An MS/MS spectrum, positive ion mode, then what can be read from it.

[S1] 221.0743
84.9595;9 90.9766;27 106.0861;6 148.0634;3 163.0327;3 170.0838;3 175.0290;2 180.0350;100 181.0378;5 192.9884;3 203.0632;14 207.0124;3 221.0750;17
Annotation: C11H13N2OS+; most likely C11H12N2OS as [M+H]+. No structure assigned. Elutes at 9.7 min.
Peaks:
- 180.0350 C8H8N2OS+•
- 203.0632 C11H11N2S+ (loss of H2O)
- 221.0750 precursor

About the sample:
Organism: Mus musculus
Mass spectrometer: Q Exactive HF
Sample: material: pancreatic islets
Title: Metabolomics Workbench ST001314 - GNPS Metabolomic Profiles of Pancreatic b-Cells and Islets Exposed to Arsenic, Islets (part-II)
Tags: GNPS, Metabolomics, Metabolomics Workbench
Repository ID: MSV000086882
